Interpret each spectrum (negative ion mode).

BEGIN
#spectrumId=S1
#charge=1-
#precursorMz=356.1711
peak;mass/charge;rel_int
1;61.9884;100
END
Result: Composition C17H26NO7-; not identified further. This scan alone may not settle the call. Retention 0.8 min. Collision energy 77.

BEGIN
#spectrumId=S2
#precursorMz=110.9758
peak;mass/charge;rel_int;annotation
1;41.9985;2;
2;79.9574;28;
3;80.9653;2;HO3S- (CH2O lost)
4;95.9524;6;
5;110.9759;100;CH3O4S- precursor
END
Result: [M-H]- of CH4O4S, probably Methyl bisulfate, COS(=O)(=O)O. Retention 0.8 min. Collision energy 77.
Chance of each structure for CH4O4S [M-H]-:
  Methyl bisulfate, COS(=O)(=O)O: 0.81
  none of these: 0.19

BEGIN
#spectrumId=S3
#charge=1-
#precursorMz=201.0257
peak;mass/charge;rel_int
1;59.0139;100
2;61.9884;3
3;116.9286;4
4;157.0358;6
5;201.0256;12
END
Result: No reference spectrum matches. Tentative formulas, best first: C5H13O4S2- 0.23. Retention 0.8 min. Collision energy 77.

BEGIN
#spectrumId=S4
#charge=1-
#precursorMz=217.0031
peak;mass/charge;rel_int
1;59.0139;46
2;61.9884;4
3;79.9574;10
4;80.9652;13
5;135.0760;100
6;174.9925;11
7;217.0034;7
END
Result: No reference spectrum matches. No confident formula. By mass alone: 59.0139 C2H3O2-. The spectrum may be mixed. Retention 0.8 min. Collision energy 77.

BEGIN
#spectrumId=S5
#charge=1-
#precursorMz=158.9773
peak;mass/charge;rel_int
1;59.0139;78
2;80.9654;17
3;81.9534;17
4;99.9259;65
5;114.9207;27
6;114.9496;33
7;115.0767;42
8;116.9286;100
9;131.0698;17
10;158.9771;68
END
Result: Composition C7H5Cl2-; not identified further. May be an in-source fragment. Much of the strong signal is not assigned to this ion. Retention 0.8 min. Collision energy 77.

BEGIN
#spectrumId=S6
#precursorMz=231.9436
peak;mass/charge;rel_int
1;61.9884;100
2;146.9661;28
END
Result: Likely inorganic or metal-containing ion. Retention 0.8 min. Collision energy 77.

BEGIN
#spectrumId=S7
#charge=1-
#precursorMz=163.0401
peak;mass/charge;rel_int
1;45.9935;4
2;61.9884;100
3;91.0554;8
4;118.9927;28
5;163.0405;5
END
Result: Composition C9H7O3-; not identified further. Much of the strong signal is not assigned to this ion. Retention 0.8 min. Collision energy 77.

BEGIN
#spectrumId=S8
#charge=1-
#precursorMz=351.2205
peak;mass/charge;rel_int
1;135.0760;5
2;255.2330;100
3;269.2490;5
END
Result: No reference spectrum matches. Tentative formulas, best first: C17H35O5S- 0.65. Top candidate: [M-H]- of C17H36O5S. Assuming C17H35O5S-: fragment formulas: 269.2490 C17H33O2-, 255.2330 C16H31O2-. Retention 0.8 min. Collision energy 77.

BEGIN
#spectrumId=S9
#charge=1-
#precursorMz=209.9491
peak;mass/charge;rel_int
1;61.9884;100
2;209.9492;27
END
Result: Likely inorganic or metal-containing ion. This scan alone may not settle the call. Retention 0.8 min. Collision energy 77.

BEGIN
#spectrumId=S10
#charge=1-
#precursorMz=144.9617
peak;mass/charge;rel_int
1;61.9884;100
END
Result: Composition C6H3Cl2-; not identified further. May be an in-source fragment. Much of the strong signal is not assigned to this ion. Retention 0.9 min. Collision energy 77.

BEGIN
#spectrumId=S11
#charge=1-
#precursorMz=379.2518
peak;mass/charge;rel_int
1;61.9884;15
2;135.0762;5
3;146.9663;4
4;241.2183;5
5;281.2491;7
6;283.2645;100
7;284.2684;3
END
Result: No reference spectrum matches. Tentative formulas, best first: C19H39O5S- 0.35. Retention 0.9 min. Collision energy 77.

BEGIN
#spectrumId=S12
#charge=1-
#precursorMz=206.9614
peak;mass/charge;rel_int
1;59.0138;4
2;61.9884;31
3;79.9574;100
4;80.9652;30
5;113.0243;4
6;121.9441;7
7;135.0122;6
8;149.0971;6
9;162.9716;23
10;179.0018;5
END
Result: Likely inorganic or metal-containing ion. Retention 0.9 min. Collision energy 77.

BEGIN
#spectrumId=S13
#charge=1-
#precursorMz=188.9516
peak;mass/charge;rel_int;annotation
1;144.9619;100;C6H3Cl2- (CO2 lost)
2;188.9521;4;C7H3Cl2O2- precursor
END
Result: Likely formula C7H4Cl2O2 ([M-H]-, ion C7H3Cl2O2-). Likely class: Benzene and substituted derivatives. This scan alone may not settle the call. Retention 0.9 min. Collision energy 77.
Chance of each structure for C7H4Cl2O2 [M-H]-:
  2,4-Dichlorobenzoic acid, O=C(O)c1ccc(Cl)cc1Cl: 0.35
  3,4-dichlorobenzoic acid, O=C(O)c1ccc(Cl)c(Cl)c1: 0.14
  2,5-dichlorobenzoic acid, O=C(O)c1cc(Cl)ccc1Cl: 0.13
  none of these: 0.38

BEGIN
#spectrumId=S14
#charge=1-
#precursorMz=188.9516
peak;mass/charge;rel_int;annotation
1;144.9619;100;C6H3Cl2- (CO2 lost)
2;188.9518;6;C7H3Cl2O2- precursor
END
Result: Likely formula C7H4Cl2O2 ([M-H]-, ion C7H3Cl2O2-). This scan alone may not settle the call. Retention 0.9 min. Collision energy 77.
Chance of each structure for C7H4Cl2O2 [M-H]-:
  2,4-Dichlorobenzoic acid, O=C(O)c1ccc(Cl)cc1Cl: 0.44
  3,4-dichlorobenzoic acid, O=C(O)c1ccc(Cl)c(Cl)c1: 0.10
  2,5-dichlorobenzoic acid, O=C(O)c1cc(Cl)ccc1Cl: 0.09
  none of these: 0.37

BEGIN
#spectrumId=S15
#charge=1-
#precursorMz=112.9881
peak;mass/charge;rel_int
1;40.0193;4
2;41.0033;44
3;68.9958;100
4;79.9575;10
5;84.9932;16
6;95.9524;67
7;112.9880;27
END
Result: Likely formula C4H2O4 ([M-H]-, ion C4HO4-). The spectrum may be mixed. Retention 1.0 min. Collision energy 77.

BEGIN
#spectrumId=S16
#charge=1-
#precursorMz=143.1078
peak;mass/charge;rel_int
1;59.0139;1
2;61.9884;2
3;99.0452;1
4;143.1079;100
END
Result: Composition C8H15O2-; not identified further. Retention 1.0 min. Collision energy 77.

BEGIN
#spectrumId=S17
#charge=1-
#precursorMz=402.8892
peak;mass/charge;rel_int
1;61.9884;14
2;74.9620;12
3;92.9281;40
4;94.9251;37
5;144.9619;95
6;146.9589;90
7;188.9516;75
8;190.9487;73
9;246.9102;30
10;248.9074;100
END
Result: Likely inorganic or metal-containing ion. Retention 1.0 min. Collision energy 77.

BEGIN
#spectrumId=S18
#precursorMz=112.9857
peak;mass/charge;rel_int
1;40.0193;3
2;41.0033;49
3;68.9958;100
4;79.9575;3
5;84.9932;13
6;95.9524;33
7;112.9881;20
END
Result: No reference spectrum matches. No confident formula. Losses from the precursor: CO2 to 68.9958. By mass alone: 41.0033 C2HO-. The spectrum may be mixed. Retention 1.0 min. Collision energy 77.

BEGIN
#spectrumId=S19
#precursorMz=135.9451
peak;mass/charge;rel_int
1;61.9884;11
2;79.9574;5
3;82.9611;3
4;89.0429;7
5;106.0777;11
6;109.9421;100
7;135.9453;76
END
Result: Likely inorganic or metal-containing ion. The spectrum may be mixed. Retention 1.0 min. Collision energy 77.

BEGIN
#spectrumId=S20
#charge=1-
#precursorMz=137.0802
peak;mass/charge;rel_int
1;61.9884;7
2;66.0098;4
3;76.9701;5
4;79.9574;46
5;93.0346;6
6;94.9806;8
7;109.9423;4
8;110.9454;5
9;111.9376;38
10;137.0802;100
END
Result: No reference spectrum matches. No confident formula. Retention 1.0 min. Collision energy 77.

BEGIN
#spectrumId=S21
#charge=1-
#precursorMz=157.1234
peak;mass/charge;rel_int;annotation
1;59.0139;11;C2H3O2- (C7H14 lost)
2;112.9226;1;
3;157.1234;100;C9H17O2- precursor
END
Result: Likely formula C9H18O2 ([M-H]-, ion C9H17O2-). Retention 1.0 min. Collision energy 77.
Chance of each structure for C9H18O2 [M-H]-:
  3-ethyl-3,4-dimethylpentanoic acid, CCC(C)(CC(=O)O)C(C)C: 0.04
  3,5,5-trimethyl-hexanoic acid, CC(CC(=O)O)CC(C)(C)C: 0.04
  Heptyl acetate, CCCCCCCOC(C)=O: 0.04
  none of these: 0.88

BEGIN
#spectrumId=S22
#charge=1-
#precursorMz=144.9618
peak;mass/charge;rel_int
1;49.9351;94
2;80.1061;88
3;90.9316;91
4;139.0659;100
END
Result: Tentative composition C6H3Cl2-. Much of the strong signal is not assigned to this ion. Retention 1.0 min. Collision energy 77.

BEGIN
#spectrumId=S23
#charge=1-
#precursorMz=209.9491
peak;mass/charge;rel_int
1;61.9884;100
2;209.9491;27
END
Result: Likely inorganic or metal-containing ion. This scan alone may not settle the call. Retention 1.0 min. Collision energy 77.

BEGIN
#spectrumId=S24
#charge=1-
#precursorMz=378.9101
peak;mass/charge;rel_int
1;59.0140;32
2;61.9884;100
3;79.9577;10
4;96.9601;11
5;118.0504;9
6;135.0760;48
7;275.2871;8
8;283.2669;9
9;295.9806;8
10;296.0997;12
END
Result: Composition C14H7Cl4O4-; not identified further. This ion alone may not settle the call. Much of the strong signal is not assigned to this ion. Retention 1.0 min. Collision energy 77.

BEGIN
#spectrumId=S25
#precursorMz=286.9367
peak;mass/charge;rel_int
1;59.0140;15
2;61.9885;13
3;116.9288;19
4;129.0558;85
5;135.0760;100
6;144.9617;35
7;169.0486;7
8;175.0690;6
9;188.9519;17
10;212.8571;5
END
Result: Likely inorganic or metal-containing ion. This scan alone may not settle the call. Retention 1.0 min. Collision energy 77.

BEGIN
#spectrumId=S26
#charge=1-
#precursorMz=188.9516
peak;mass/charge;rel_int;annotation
1;144.9619;100;C6H3Cl2- (CO2 lost)
2;188.9518;5;C7H3Cl2O2- precursor
END
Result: Likely formula C7H4Cl2O2 ([M-H]-, ion C7H3Cl2O2-). This scan alone may not settle the call. Retention 1.0 min. Collision energy 77.
Chance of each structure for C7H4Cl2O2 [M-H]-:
  2,4-Dichlorobenzoic acid, O=C(O)c1ccc(Cl)cc1Cl: 0.44
  3,4-dichlorobenzoic acid, O=C(O)c1ccc(Cl)c(Cl)c1: 0.10
  2,5-dichlorobenzoic acid, O=C(O)c1cc(Cl)ccc1Cl: 0.09
  none of these: 0.37

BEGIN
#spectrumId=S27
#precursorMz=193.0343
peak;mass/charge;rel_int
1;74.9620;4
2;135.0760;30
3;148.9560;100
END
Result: Likely inorganic or metal-containing ion. The spectrum may be mixed. Retention 1.0 min. Collision energy 77.

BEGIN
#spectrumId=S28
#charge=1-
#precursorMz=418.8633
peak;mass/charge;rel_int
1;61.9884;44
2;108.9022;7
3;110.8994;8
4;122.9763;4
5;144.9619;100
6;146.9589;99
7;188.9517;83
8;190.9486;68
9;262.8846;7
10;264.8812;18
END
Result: Likely inorganic or metal-containing ion. Retention 1.1 min. Collision energy 77.

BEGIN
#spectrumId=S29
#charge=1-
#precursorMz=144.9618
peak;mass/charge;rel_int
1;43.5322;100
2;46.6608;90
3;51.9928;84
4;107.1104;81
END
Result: Composition C6H3Cl2-; not identified further. May be an in-source fragment. Much of the strong signal is not assigned to this ion. Retention 1.1 min. Collision energy 77.

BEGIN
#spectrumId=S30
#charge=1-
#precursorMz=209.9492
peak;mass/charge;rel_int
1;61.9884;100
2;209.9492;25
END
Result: Likely inorganic or metal-containing ion. This scan alone may not settle the call. Retention 1.1 min. Collision energy 77.

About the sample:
Organism or sample type: Mus musculus
MS platform: Thermo orbitrap exploris 240
Sample: genotype: MBC knockout; time: 6 h; material: differentiated brown adipocytes; treatment: 13C-labelled BCAA (Leu, Ile, Val) tracer; chromatography: HILIC; ACQUITY UPLC BEH Amide (100 × 2.1mm, 1.7um); Cell
Project: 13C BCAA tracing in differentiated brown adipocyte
